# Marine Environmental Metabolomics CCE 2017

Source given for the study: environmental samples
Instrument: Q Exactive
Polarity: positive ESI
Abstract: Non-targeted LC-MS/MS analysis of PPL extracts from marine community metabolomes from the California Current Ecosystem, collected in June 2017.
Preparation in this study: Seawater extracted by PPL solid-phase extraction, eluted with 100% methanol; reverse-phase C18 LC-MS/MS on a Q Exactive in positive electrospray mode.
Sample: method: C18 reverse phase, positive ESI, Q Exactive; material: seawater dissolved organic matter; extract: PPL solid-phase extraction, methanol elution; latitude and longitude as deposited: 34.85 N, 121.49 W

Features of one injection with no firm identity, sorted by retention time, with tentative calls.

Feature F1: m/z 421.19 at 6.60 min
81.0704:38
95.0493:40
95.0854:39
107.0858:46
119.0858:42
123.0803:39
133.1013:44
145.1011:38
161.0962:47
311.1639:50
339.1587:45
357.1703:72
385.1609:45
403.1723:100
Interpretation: Fragments with one fitting formula: 123.0803 C8H11O+, 119.0858 C9H11+, 107.0858 C8H11+, 95.0854 C7H11+, 95.0493 C6H7O+, 81.0704 C6H9+. No confident formula. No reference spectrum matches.

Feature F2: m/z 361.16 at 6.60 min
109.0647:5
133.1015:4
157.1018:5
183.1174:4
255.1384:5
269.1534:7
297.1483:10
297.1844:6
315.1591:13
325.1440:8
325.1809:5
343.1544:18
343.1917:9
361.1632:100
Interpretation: Reads as calcium adduct ion (CaC15H31NO4S+).

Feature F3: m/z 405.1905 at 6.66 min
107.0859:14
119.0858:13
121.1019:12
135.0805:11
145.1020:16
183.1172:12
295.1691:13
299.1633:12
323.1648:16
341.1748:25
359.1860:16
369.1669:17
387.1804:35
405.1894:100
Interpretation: Fragments with one fitting formula: 135.0805 C9H11O+, 119.0858 C9H11+, 107.0859 C8H11+. No confident formula. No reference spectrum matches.

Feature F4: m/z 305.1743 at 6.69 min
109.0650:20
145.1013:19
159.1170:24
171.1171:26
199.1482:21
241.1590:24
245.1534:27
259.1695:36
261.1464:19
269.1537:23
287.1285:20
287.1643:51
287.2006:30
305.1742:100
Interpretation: Fragments with one fitting formula: 171.1171 C13H15+, 109.0650 C7H9O+. No confident formula. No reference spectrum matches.

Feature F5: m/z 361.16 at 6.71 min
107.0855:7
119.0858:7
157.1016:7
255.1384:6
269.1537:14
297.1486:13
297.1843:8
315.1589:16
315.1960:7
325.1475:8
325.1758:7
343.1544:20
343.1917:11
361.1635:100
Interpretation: Fragments with one fitting formula: 119.0858 C9H11+, 107.0855 C8H11+. No confident formula. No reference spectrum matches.

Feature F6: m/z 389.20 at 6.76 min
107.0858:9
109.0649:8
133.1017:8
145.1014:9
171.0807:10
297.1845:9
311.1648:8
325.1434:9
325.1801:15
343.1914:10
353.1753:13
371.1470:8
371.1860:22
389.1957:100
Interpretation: Fragments with one fitting formula: 109.0649 C7H9O+, 107.0858 C8H11+. No confident formula. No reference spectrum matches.

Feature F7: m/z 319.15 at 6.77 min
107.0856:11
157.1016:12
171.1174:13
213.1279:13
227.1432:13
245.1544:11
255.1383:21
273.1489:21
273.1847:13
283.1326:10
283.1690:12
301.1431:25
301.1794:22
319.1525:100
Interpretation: Fragments with one fitting formula: 171.1174 C13H15+, 107.0856 C8H11+. No confident formula. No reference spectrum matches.

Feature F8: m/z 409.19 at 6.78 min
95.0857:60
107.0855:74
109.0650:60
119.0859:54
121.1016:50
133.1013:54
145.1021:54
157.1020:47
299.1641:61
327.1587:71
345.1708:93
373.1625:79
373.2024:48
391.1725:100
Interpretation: Reads as calcium adduct ion (CaC17H36NO5Cl+). A better scan would help confirm this.
